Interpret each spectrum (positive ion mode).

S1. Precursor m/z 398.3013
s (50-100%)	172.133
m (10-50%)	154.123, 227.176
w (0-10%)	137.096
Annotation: Best ion formula, uncertain: C21H40N3O4+. Eluted at 1.0 min.
Chance of each structure for C21H39N3O4 [M+H]+: CNC(C(=O)NC(C(=O)N(C)C(C=C(C)C(=O)O)C(C)C)C(C)(C)C)C(C)C (13%); none of these (87%)
Assigned peaks: 137.096 C9H13O+; 154.123 C9H16NO+; 172.133 C9H18NO2+; 227.176 C12H23N2O2+

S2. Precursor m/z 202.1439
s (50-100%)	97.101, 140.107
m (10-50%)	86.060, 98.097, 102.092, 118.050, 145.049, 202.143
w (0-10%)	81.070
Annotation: [M+H]+ of C10H19NO3; best candidate, uncertain: CCC=CCCCNC(CO)C(=O)O. Eluted at 2.0 min.
Chance of each structure for C10H19NO3 [M+H]+: CCC=CCCCNC(CO)C(=O)O (68%); none of these (32%)
Assigned peaks: 81.070 C6H9+; 86.060 C4H8NO+; 97.101 C7H13+; 98.097 C6H12N+; 102.092 C5H12NO+; 118.050 C4H8NO3+ loss of C6H12; 140.107 C8H14NO+ loss of C2H6O2; 202.143 C10H20NO3+ precursor

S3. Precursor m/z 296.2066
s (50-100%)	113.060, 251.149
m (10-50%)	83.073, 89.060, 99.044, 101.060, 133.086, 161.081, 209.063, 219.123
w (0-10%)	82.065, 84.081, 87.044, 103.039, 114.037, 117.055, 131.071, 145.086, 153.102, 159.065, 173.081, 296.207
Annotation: Mass differences fit C2H7N to 251.149. Candidate ion formulas, none certain: C13H30NO6+ 0.61. If C13H30NO6+: peaks explained: 251.149 C11H23O6+, 219.123 C10H19O5+, 161.081 C7H13O4+, 159.065 C7H11O4+, 145.086 C7H13O3+, 133.086 C6H13O3+, 131.071 C6H11O3+, 117.055 C5H9O3+, 113.060 C6H9O2+, 103.039 C4H7O3+, 101.060 C5H9O2+, 99.044 C5H7O2+, 89.060 C4H9O2+, 87.044 C4H7O2+. Eluted at 2.2 min.

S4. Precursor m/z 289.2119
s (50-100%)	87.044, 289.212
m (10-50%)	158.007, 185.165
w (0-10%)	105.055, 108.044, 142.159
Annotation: Ion C14H29N2O4+, likely [M+H]+ of C14H28N2O4; structure open. Eluted at 2.2 min.
Chance of each structure for C14H28N2O4 [M+H]+: CC(=O)OCCOC(=O)NCCCCCCCCCN (in silico) (16%); none of these (84%)
Assigned peaks: 87.044 C4H7O2+; 105.055 C4H9O3+; 108.044 C6H6NO+; 142.159 C9H20N+; 185.165 C10H21N2O+; 289.212 C14H29N2O4+ precursor

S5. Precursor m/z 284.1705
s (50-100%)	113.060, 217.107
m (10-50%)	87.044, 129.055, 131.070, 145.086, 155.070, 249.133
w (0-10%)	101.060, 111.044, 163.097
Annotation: Ion C11H26NO7+, likely [M+NH4]+ of C11H22O7; structure open. This scan alone may not settle the call. Eluted at 2.0 min.
Assigned peaks: 87.044 C4H7O2+; 101.060 C5H9O2+; 111.044 C6H7O2+; 113.060 C6H9O2+; 129.055 C6H9O3+; 131.070 C6H11O3+; 145.086 C7H13O3+; 155.070 C8H11O3+; 163.097 C7H15O4+; 217.107 C10H17O5+ loss of CH9NO2; 249.133 C11H21O6+ loss of H2O + NH3

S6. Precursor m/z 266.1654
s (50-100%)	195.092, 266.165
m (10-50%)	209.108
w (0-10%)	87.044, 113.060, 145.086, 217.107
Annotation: Candidate ion formulas, none certain: C17H20N3+ 0.57. Top candidate: [M+H]+ of C17H19N3. If C17H20N3+: assigned ions: 209.108 C14H13N2+, 195.092 C13H11N2+. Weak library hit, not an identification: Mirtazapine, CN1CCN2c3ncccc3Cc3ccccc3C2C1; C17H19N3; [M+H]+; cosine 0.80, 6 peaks. Eluted at 2.1 min.

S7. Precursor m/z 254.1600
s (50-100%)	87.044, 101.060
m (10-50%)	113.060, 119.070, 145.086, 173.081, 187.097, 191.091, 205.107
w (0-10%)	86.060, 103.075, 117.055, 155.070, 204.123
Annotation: Best ion formula, uncertain: C10H24NO6+. Eluted at 2.0 min.
Chance of each structure for C10H20O6 [M+NH4]+: 2,3,4,6-tetra-o-methyl-galactose, COCC(O)C(OC)C(OC)C(C=O)OC (17%); COC1(C)OC(CO)C(CO)OC1(C)OC (9%); 2,4,5-trimethoxy-6-(methoxymethyl)oxan-3-ol, COCC1OC(OC)C(O)C(OC)C1OC (8%); none of these (66%)
Assigned peaks: 86.060 C4H8NO+; 87.044 C4H7O2+; 101.060 C5H9O2+; 103.075 C5H11O2+; 113.060 C6H9O2+; 117.055 C5H9O3+; 119.070 C5H11O3+; 145.086 C7H13O3+; 155.070 C8H11O3+ loss of C2H13NO3; 173.081 C8H13O4+ loss of C2H11NO2; 187.097 C9H15O4+ loss of CH9NO2; 191.091 C8H15O5+ loss of C2H9NO; 204.123 C9H18NO4+ loss of CH6O2; 205.107 C9H17O5+ loss of CH7NO

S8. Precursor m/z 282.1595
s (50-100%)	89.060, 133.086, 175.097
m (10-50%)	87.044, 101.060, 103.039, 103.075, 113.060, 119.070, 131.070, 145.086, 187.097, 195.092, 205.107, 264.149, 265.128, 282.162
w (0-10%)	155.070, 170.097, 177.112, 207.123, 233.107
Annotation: Mass differences fit H2O to 264.149. Fragments with one fitting formula: 170.097 C12H12N+, 145.086 C7H13O3+, 133.086 C6H13O3+, 131.070 C6H11O3+, 119.070 C5H11O3+, 103.075 C5H11O2+, 103.039 C4H7O3+, 101.060 C5H9O2+, 89.060 C4H9O2+, 87.044 C4H7O2+. Eluted at 2.2 min.

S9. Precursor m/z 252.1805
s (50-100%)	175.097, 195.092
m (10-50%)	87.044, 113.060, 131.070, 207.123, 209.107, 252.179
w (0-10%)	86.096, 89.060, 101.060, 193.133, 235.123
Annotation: Best ion formula, uncertain: C11H26NO5+. This ion alone may not settle the call. Eluted at 1.9 min.
Assigned peaks: 86.096 C5H12N+; 87.044 C4H7O2+; 89.060 C4H9O2+; 101.060 C5H9O2+; 113.060 C6H9O2+; 131.070 C6H11O3+; 175.097 C8H15O4+ loss of C3H11NO; 207.123 C9H19O5+ loss of C2H7N; 252.179 C11H26NO5+ precursor

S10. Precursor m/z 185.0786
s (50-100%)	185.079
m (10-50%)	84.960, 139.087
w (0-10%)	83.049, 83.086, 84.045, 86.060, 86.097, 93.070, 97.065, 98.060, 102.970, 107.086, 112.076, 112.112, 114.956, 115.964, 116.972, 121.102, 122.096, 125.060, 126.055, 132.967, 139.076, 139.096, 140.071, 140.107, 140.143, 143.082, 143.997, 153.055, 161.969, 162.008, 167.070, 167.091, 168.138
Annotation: Fragments with one fitting formula: 143.082 C6H11N2O2+, 140.071 C7H10NO2+, 139.087 C7H11N2O+, 112.076 C6H10NO+, 83.086 C6H11+. Eluted at 1.5 min.

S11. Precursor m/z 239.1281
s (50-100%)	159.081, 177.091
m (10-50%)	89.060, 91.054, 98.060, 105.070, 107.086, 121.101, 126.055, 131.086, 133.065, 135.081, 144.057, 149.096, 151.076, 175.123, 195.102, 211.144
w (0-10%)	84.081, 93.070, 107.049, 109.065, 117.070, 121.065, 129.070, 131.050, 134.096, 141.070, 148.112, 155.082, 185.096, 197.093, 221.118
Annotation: Ion C13H19O4+, likely [M+H]+ of C13H18O4; structure open. Eluted at 1.8 min.
Chance of each structure for C13H18O4 [M+H]+: CC(=O)Cc1ccc(OCCOCCO)cc1 (in silico) (12%); none of these (88%)
Assigned peaks: 89.060 C4H9O2+; 91.054 C7H7+; 93.070 C7H9+; 105.070 C8H9+; 107.049 C7H7O+; 107.086 C8H11+; 109.065 C7H9O+; 117.070 C9H9+; 121.065 C8H9O+; 121.101 C9H13+; 129.070 C10H9+; 131.050 C9H7O+; 131.086 C10H11+; 133.065 C9H9O+; 135.081 C9H11O+; 141.070 C11H9+ loss of C2H10O4; 144.057 C10H8O+•; 149.096 C10H13O+ loss of C3H6O3; 151.076 C9H11O2+ loss of C4H8O2; 159.081 C11H11O+ loss of C2H8O3; 177.091 C11H13O2+ loss of C2H6O2; 185.096 C13H13O+ loss of 3 H2O; 195.102 C11H15O3+ loss of C2H4O; 221.118 C13H17O3+ loss of H2O

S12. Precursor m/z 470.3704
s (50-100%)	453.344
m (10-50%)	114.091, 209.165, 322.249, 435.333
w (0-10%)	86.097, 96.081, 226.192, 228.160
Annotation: [M+NH4]+ of C24H44N4O4; best candidate, uncertain: O=C1CCCCCNC(=O)CCCCCNC(=O)CCCCCNC(=O)CCCCCN1. Eluted at 2.2 min.
Chance of each structure for C24H44N4O4 [M+NH4]+: O=C1CCCCCNC(=O)CCCCCNC(=O)CCCCCNC(=O)CCCCCN1 (63%); none of these (37%)
Assigned peaks: 86.097 C5H12N+; 96.081 C6H10N+; 114.091 C6H12NO+; 209.165 C12H21N2O+; 226.192 C12H24N3O+; 228.160 C12H22NO3+; 322.249 C18H32N3O2+; 435.333 C24H43N4O3+ loss of H2O + NH3; 453.344 C24H45N4O4+ loss of NH3

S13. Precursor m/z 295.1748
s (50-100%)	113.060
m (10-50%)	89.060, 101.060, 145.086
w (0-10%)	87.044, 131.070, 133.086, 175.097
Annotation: Ion C13H27O7+, likely [M+H]+ of C13H26O7; structure open. Eluted at 2.3 min.
Chance of each structure for C13H26O7 [M+H]+: COC(=O)CCCOCCOCCOCCOCCO (28%); methyl 2,4,5,6,7-pentamethoxyheptanoate, COCC(OC)C(OC)C(CC(OC)C(=O)OC)OC (8%); none of these (64%)
Assigned peaks: 87.044 C4H7O2+; 89.060 C4H9O2+; 101.060 C5H9O2+; 113.060 C6H9O2+; 131.070 C6H11O3+; 133.086 C6H13O3+; 145.086 C7H13O3+; 175.097 C8H15O4+

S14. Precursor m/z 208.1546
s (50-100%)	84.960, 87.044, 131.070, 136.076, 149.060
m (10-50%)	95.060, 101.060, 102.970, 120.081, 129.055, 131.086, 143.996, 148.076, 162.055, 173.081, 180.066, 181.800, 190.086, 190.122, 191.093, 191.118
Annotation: Best ion formula, uncertain: C9H22NO4+. This ion alone may not settle the call. Eluted at 1.4 min.

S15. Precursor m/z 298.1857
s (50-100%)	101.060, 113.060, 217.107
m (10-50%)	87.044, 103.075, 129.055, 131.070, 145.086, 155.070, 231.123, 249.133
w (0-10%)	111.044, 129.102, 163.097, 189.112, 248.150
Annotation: Best ion formula, uncertain: C12H28NO7+. Eluted at 2.3 min.
Assigned peaks: 87.044 C4H7O2+; 101.060 C5H9O2+; 103.075 C5H11O2+; 111.044 C6H7O2+; 113.060 C6H9O2+; 129.055 C6H9O3+; 131.070 C6H11O3+; 145.086 C7H13O3+; 155.070 C8H11O3+; 163.097 C7H15O4+; 189.112 C9H17O4+; 217.107 C10H17O5+ loss of C2H11NO2; 231.123 C11H19O5+ loss of CH9NO2; 248.150 C11H22NO5+ loss of CH6O2; 249.133 C11H21O6+ loss of CH7NO

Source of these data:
Species: Homo sapiens
MS platform: Q Exactive
Preparation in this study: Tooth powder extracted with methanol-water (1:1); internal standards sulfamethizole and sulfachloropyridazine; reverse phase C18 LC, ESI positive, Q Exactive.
Sample metadata: extract: methanol-water (1:1); material: tooth powder; method: C18 reverse phase, ESI positive, Q Exactive; clinical group: no disease reported
Dataset: phase2 1000 teeth
Keywords: Teeth, Stains
Repository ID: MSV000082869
